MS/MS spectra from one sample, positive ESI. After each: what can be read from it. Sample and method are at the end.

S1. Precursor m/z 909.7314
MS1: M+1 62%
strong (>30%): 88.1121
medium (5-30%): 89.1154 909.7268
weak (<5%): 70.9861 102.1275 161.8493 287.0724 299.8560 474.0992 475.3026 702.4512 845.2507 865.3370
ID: Composition C56H102KO6+; not identified further. Another ion of the same compound would help confirm this. Much of the strong signal is not assigned to this ion. It comes off at 14.4 min. Collision energy 22.5.

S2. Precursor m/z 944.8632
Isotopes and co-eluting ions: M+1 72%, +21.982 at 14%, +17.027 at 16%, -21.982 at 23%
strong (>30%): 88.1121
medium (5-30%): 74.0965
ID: Tentative composition C60H114NO6+. (p = 0.83). It comes off at 14.4 min. Collision energy 22.5.

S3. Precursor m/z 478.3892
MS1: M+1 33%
strong (>30%): 88.1121 [C5H14N+]
weak (<5%): 91.2310 91.2377
ID: Composition C29H52NO4+; not identified further. This scan alone may not settle the call. (p = 0.95). It comes off at 14.4 min. Collision energy 22.5.

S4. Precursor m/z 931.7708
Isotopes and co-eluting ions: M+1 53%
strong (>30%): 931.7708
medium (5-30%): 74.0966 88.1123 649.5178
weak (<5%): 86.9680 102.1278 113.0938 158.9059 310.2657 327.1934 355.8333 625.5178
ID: Composition C59H104NaO6+; not identified further. Another ion of the same compound would help confirm this. It comes off at 14.4 min. Collision energy 22.5.

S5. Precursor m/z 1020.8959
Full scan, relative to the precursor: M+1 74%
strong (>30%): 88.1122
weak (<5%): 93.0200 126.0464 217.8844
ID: Tentative composition C66H118NO6+. (p = 0.51). It comes off at 14.4 min. Collision energy 22.5.

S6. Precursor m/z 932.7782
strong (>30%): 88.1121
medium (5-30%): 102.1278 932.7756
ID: Composition C59H104NaO6+; not identified further. What was isolated is the M+1 isotope of that ion. The spectrum may be mixed. It comes off at 14.5 min. Collision energy 22.5.

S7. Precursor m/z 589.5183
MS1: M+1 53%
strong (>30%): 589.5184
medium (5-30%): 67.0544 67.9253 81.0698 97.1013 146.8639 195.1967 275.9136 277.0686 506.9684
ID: Tentative composition C38H69O4+. This scan alone may not settle the call. It comes off at 14.4 min. Collision energy 22.5.

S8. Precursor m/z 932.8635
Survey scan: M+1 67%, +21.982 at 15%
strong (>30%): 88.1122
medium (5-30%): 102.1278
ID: Tentative composition C59H114NO6+. (p = 0.83). It comes off at 14.4 min. Collision energy 22.5.

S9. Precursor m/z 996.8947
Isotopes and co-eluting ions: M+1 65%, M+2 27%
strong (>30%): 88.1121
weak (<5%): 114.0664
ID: Tentative composition C64H118NO6+. This scan alone may not settle the call. (p = 0.70). It comes off at 14.4 min. Collision energy 22.5.

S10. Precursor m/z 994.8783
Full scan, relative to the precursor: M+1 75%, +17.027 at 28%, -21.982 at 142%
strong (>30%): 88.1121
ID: Tentative composition C64H116NO6+. (p = 0.70). It comes off at 14.4 min. Collision energy 22.5.

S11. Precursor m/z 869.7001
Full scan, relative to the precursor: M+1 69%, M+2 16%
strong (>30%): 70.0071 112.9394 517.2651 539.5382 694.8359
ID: Composition C53H98KO6+; not identified further. Another ion of the same compound would help confirm this. It comes off at 14.3 min. Collision energy 22.5.

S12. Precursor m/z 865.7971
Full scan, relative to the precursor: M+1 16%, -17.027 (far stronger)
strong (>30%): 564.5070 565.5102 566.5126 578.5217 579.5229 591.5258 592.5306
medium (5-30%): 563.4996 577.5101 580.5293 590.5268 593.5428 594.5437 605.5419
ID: Composition C53H105N2O6+; not identified further. Another ion of the same compound would help confirm this. It comes off at 14.4 min. Collision energy 22.5.

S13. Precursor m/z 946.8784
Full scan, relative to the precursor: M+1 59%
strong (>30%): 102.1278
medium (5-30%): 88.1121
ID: Tentative composition C60H116NO6+. This scan alone may not settle the call. (p = 0.82). It comes off at 14.4 min. Collision energy 22.5.

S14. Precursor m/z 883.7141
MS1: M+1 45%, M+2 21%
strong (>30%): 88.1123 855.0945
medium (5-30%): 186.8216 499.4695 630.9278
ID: Composition C54H100KO6+; not identified further. Another ion of the same compound would help confirm this. Much of the strong signal is not assigned to this ion. It comes off at 14.4 min. Collision energy 22.5.

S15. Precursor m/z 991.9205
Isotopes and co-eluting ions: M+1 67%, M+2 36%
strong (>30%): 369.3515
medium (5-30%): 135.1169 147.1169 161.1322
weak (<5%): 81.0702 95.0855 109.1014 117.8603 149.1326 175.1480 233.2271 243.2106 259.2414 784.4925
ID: Low-mass fragments fit 161.1322 C12H17+, 147.1169 C11H15+, 135.1169 C10H15+. It comes off at 14.3 min. Collision energy 22.5.

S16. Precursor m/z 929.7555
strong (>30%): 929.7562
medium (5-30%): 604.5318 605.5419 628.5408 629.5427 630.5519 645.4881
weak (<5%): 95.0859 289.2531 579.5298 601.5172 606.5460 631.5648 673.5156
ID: Composition C59H102NaO6+; not identified further. Another ion of the same compound would help confirm this. The spectrum may be mixed. It comes off at 14.4 min. Collision energy 22.5.

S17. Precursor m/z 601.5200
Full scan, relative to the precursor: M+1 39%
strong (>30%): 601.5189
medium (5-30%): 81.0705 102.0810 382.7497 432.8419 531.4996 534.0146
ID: Tentative composition C39H69O4+. This scan alone may not settle the call. It comes off at 14.3 min. Collision energy 22.5.

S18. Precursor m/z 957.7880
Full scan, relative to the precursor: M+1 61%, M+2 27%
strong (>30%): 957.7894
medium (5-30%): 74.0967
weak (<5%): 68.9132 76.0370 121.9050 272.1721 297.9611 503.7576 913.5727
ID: Composition C61H106NaO6+; not identified further. Another ion of the same compound would help confirm this. It comes off at 14.5 min. Collision energy 22.5.

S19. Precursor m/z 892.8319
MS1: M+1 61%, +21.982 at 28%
strong (>30%): 88.1122 [C5H14N+]
medium (5-30%): 74.0966 [C4H12N+]
ID: Tentative composition C56H110NO6+. (p = 0.55). It comes off at 14.4 min. Collision energy 22.5.

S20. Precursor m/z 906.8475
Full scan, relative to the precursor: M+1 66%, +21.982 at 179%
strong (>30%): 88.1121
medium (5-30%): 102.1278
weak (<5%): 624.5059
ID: Tentative composition C57H112NO6+. (p = 0.83). It comes off at 14.4 min. Collision energy 22.5.

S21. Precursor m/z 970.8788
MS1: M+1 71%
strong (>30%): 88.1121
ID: Tentative composition C62H116NO6+. This scan alone may not settle the call. (p = 0.72). It comes off at 14.4 min. Collision energy 22.5.

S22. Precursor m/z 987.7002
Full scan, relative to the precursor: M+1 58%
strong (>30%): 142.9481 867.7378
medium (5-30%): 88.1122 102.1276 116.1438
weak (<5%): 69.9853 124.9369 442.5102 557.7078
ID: Low-mass fragments fit 116.1438 C7H18N+, 102.1276 C6H16N+, 88.1122 C5H14N+. It comes off at 14.4 min. Collision energy 22.5.

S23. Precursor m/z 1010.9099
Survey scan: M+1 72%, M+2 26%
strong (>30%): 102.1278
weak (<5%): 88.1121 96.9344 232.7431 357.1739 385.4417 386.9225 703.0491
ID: Tentative composition C65H120NO6+. (p = 0.59). It comes off at 14.4 min. Collision energy 22.5.

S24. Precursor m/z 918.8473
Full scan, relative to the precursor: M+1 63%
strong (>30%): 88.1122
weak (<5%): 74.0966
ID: Tentative composition C58H112NO6+. (p = 0.83). It comes off at 14.4 min. Collision energy 22.5.

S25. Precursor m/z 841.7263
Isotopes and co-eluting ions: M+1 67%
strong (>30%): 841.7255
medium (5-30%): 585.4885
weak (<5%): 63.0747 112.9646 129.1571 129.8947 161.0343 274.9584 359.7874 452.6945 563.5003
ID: Composition C52H98NaO6+; not identified further. Another ion of the same compound would help confirm this. It comes off at 14.5 min. Collision energy 22.5.

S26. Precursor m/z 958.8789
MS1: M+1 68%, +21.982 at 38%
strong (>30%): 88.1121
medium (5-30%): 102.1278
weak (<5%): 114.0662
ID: Tentative composition C61H116NO6+. This scan alone may not settle the call. (p = 0.82). It comes off at 14.4 min. Collision energy 22.5.

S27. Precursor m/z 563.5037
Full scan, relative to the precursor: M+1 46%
strong (>30%): 563.5039 [C36H67O4+ (precursor)]
medium (5-30%): 71.0858 [C5H11+] 95.0860 [C7H11+] 97.1011 [C7H13+] 489.0329
weak (<5%): 83.0853 [C6H11+] 85.1014 [C6H13+]
ID: Tentative composition C36H67O4+. (p = 0.89). It comes off at 14.4 min. Collision energy 22.5.

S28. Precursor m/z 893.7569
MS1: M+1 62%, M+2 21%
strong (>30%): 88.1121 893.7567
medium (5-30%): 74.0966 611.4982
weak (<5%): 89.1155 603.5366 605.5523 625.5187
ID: Tentative composition C56H102NaO6+. It comes off at 14.4 min. Collision energy 22.5.

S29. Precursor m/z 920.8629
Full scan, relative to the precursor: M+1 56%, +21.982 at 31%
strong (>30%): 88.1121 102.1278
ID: Tentative composition C58H114NO6+. (p = 0.84). It comes off at 14.5 min. Collision energy 22.5.

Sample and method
Organism: Homo sapiens
Instrument: Thermo Q Exactive Orbitrap
Method: Reversed phase; Acquity CSH C18 (100 x 2.1mm, 1.7um)
Material: HepG2 cells
Time: 24 h
Treatment: desaturase inhibitor
Strain: HepG2
Study: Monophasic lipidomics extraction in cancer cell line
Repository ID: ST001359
